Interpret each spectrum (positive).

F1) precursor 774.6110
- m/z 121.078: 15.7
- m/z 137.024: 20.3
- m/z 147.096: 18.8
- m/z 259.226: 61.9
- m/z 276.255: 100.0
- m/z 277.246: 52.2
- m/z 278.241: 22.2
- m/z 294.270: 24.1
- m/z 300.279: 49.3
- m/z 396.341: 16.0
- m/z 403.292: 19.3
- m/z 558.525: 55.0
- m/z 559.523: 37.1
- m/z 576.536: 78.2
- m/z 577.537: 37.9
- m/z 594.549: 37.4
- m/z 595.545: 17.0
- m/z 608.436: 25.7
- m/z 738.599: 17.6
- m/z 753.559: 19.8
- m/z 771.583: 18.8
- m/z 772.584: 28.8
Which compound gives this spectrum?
Tentative composition C43H84NO10+. Retention 6.9 min.

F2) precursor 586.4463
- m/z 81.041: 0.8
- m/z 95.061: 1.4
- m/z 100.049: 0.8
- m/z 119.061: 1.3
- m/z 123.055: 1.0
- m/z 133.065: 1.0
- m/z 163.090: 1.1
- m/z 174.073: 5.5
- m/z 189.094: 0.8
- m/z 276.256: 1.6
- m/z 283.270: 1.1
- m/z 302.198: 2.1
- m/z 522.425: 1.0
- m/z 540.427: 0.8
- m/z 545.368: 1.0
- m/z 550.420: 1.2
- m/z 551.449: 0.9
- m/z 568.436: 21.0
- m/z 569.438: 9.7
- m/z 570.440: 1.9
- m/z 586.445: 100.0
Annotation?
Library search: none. Formula: undetermined. Precursor loses H2O to 568.436. Low-mass fragments fit 119.061 C7H7N2+, 95.061 C5H7N2+. Retention 6.9 min.

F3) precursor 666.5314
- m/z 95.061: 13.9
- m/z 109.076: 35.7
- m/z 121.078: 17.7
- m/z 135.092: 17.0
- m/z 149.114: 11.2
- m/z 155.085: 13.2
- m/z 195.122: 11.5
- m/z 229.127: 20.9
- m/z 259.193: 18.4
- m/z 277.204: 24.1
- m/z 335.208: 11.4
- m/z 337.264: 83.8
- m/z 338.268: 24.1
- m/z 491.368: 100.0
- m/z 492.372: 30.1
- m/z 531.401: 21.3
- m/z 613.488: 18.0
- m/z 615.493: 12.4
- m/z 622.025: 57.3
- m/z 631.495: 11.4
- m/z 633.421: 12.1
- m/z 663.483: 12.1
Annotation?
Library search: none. Formula: undetermined. Precursor loses H2O + NH3 to 631.495. Low-mass fragments fit 155.085 C12H11+, 135.092 C8H11N2+, 109.076 C6H9N2+, 95.061 C5H7N2+. Retention 6.9 min.

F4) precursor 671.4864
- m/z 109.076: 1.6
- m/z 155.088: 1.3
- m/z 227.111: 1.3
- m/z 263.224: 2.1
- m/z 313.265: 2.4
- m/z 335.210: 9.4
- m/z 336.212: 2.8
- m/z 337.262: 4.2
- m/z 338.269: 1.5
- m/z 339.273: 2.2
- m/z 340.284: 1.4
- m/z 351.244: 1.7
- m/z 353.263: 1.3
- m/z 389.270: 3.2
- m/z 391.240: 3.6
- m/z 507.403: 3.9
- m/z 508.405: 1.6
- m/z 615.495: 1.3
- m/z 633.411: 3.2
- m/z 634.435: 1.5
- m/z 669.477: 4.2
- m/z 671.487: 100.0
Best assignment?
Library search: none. Formula: undetermined. Low-mass fragments fit 109.076 C6H9N2+. Retention 6.9 min.

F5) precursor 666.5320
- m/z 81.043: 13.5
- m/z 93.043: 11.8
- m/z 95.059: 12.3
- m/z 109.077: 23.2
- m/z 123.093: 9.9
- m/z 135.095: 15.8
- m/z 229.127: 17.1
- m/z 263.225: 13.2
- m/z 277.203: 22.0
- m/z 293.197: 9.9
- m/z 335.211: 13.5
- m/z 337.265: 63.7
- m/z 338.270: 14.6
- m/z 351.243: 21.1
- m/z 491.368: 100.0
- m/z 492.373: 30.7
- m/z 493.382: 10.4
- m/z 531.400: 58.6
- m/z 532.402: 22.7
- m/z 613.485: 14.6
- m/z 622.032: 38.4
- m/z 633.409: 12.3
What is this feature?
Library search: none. Formula: undetermined. Retention 6.9 min.

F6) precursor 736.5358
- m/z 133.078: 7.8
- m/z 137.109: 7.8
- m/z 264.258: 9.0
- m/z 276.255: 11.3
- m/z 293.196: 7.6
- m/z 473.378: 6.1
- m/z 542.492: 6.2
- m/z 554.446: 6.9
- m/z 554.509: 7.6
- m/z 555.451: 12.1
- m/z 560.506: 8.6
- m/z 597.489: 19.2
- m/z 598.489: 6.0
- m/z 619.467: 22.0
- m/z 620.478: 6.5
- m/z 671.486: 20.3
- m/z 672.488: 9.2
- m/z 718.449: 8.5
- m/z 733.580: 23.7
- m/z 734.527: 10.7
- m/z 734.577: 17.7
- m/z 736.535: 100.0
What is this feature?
Tentative composition C40H75NNaO9+. This ion alone may not settle the call. Retention 6.9 min.

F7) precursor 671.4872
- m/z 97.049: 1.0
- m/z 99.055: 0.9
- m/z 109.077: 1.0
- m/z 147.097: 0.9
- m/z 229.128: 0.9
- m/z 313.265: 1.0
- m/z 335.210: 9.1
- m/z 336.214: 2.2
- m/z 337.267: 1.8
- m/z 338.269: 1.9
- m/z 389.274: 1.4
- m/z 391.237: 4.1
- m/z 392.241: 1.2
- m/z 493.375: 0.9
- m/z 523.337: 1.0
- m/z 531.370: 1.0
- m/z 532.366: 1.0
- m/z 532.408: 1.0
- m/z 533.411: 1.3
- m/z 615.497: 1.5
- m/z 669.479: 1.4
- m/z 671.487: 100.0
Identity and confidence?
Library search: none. Formula: undetermined. Low-mass fragments fit 99.055 C4H7N2O+. Retention 6.9 min.

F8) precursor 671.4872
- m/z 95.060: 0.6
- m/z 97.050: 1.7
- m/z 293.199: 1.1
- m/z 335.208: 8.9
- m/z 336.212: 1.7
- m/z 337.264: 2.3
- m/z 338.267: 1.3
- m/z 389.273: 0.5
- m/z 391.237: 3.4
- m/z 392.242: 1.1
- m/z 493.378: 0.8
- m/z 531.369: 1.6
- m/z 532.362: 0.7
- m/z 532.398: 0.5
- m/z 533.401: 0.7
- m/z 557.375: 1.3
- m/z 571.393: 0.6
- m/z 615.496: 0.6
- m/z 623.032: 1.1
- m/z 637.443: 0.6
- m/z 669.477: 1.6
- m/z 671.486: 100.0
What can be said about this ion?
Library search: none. Formula: undetermined. Low-mass fragments fit 97.050 C3H5N4+, 95.060 C5H7N2+. Retention 7.0 min.

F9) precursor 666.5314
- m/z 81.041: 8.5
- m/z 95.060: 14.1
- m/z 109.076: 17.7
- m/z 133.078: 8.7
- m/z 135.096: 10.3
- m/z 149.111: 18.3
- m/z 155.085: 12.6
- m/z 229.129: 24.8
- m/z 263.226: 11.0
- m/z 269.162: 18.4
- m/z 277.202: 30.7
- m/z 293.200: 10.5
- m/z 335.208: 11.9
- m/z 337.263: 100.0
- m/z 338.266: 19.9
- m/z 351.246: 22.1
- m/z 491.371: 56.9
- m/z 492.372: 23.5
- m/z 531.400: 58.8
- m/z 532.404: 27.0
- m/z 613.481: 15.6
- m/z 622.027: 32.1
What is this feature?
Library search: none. Formula: undetermined. Low-mass fragments fit 155.085 C12H11+, 109.076 C6H9N2+, 95.060 C5H7N2+. Retention 7.0 min.

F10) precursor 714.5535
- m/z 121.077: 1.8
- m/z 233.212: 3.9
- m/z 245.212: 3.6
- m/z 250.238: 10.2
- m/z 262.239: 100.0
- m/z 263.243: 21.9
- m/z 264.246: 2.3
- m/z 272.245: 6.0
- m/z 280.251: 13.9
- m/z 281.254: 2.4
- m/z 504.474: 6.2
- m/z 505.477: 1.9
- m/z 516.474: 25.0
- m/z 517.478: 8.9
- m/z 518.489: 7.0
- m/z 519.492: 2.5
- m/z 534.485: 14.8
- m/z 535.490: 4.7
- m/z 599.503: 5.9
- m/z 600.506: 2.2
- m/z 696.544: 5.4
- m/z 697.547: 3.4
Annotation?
Tentative composition C40H76NO9+. Retention 7.0 min.

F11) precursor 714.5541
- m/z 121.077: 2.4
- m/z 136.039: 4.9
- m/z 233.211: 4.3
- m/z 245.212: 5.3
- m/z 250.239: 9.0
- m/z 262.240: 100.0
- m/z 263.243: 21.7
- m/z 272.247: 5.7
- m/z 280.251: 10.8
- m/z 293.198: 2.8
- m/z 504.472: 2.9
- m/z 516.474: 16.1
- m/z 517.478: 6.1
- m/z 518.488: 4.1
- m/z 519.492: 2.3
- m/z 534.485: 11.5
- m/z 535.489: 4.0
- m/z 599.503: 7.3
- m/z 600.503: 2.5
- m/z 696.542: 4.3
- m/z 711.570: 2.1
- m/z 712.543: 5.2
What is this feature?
Tentative composition C40H76NO9+. Retention 7.0 min.

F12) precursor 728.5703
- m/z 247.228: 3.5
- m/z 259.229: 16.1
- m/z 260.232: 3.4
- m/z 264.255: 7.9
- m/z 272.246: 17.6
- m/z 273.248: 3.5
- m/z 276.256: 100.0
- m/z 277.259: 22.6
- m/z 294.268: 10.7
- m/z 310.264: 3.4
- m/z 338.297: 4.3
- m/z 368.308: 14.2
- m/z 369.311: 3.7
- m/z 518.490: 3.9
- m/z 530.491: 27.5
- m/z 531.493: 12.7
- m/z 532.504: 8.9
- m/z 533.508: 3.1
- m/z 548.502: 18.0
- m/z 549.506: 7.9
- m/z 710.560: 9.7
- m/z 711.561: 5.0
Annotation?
Tentative composition C41H78NO9+. A better scan would help confirm this. Some main peaks are unassigned, so the spectrum may be mixed. Retention 7.1 min.

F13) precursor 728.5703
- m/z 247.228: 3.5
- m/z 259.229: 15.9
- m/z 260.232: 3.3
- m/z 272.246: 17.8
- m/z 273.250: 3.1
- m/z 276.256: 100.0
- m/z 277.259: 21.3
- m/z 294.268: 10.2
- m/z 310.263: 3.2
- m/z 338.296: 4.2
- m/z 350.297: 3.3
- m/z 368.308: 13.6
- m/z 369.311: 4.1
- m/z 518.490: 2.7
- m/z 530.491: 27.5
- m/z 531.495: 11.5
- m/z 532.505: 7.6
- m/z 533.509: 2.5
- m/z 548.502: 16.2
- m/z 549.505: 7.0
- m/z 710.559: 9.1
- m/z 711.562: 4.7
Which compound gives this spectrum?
Tentative composition C41H78NO9+. A better scan would help confirm this. Some main peaks are unassigned, so the spectrum may be mixed. Retention 7.1 min.

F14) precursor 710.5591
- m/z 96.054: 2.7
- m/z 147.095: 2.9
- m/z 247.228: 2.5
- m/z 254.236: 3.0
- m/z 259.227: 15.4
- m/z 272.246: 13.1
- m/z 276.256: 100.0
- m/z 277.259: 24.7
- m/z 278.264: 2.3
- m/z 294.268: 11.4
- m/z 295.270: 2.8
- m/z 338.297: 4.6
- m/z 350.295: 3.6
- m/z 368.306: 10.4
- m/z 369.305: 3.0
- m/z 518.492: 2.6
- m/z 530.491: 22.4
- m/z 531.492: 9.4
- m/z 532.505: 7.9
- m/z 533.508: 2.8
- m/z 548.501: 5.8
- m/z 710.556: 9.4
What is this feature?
Tentative composition C41H76NO8+. A better scan would help confirm this. Retention 7.1 min.

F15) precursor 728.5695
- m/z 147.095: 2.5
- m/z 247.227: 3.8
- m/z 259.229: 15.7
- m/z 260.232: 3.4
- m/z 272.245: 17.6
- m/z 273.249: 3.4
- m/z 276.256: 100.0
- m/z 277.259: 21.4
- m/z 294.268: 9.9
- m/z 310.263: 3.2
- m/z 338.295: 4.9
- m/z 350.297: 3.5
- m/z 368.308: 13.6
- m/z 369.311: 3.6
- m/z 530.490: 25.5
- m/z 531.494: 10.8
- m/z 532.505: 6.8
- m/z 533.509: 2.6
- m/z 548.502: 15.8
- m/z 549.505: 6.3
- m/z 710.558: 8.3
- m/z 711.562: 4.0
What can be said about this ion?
Tentative composition C41H78NO9+. A better scan would help confirm this. Retention 7.1 min.

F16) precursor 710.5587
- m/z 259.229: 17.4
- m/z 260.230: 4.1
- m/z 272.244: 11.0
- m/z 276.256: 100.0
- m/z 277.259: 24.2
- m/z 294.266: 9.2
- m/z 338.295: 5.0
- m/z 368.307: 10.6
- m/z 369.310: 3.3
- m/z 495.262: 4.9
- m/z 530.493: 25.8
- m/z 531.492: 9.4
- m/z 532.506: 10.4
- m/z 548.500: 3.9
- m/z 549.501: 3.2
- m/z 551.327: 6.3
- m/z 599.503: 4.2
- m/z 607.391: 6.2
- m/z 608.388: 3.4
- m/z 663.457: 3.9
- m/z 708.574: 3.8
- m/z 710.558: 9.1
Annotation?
Tentative composition C41H76NO8+. A better scan would help confirm this. Some main peaks are unassigned, so the spectrum may be mixed. Retention 7.1 min.

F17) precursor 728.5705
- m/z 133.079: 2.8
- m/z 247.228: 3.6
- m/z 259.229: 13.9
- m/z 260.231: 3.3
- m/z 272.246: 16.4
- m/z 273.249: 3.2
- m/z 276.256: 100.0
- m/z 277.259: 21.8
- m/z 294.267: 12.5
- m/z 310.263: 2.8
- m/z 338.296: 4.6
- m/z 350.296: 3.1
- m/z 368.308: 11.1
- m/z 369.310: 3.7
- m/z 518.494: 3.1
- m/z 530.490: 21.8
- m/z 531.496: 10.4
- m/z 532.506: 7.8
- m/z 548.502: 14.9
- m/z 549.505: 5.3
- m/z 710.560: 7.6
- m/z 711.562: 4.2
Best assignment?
Tentative composition C41H78NO9+. A better scan would help confirm this. Some main peaks are unassigned, so the spectrum may be mixed. Retention 7.2 min.

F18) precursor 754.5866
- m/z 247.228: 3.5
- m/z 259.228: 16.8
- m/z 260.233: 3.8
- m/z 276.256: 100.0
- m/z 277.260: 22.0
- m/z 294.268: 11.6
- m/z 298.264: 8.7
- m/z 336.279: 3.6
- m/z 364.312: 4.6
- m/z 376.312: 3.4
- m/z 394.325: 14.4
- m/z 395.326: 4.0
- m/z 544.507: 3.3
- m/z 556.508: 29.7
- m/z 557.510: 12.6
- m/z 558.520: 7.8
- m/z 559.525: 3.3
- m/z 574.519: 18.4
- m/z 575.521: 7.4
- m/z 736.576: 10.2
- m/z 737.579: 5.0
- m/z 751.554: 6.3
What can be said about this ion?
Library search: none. Formula: undetermined. Precursor loses H2O to 736.576, C6H12O6 to 574.519. Retention 7.2 min.

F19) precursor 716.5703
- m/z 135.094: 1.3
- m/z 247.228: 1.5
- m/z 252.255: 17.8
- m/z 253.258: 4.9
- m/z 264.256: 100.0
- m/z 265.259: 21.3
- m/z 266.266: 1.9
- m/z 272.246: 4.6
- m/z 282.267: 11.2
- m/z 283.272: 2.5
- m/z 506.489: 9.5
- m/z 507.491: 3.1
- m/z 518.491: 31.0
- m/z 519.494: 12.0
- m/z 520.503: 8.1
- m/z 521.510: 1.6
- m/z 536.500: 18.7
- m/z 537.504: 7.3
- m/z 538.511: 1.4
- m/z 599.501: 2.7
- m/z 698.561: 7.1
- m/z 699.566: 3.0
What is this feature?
Tentative composition C40H78NO9+. Some main peaks are unassigned, so the spectrum may be mixed. Retention 7.2 min.

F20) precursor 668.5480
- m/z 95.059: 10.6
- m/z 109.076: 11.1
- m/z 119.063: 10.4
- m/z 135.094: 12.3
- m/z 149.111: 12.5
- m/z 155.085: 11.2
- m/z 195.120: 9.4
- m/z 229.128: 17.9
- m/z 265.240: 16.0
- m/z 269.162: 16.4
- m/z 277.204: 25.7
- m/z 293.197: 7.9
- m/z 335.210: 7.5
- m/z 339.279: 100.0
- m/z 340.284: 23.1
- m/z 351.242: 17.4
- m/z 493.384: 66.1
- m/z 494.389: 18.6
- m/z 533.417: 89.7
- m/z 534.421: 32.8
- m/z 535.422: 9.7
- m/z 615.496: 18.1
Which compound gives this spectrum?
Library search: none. Formula: undetermined. Low-mass fragments fit 155.085 C12H11+, 109.076 C6H9N2+. Retention 7.2 min.

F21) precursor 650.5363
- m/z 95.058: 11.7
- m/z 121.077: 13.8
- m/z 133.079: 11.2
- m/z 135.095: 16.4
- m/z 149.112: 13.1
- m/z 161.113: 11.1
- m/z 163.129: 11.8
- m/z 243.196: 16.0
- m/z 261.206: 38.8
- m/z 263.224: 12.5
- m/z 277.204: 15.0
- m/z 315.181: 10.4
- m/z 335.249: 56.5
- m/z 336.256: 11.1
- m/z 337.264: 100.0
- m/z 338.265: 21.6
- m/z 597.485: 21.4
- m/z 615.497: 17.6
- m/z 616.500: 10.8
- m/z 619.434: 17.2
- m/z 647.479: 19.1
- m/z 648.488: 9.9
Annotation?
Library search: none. Formula: undetermined. Precursor loses H2O + NH3 to 615.497. Retention 7.3 min.

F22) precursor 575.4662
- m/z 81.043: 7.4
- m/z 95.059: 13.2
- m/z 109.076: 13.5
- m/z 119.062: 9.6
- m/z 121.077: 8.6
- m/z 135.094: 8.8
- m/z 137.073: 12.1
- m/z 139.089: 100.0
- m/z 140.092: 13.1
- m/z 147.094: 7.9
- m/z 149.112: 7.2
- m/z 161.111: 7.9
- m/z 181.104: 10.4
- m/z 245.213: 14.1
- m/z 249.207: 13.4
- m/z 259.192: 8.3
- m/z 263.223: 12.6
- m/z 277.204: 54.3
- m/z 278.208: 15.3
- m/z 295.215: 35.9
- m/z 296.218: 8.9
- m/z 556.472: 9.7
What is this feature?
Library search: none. Formula: undetermined. Low-mass fragments fit 109.076 C6H9N2+. Retention 7.3 min.

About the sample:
Study organism: Several mushrooms species
MS platform: impact HD
Setting: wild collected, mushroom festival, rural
Extract: methanol
Material: mushroom fruiting body tissue
Study: Mount Pisgah Mushrooms 2019 Samples
Keywords: Mushrooms, Mount Pisgah
MassIVE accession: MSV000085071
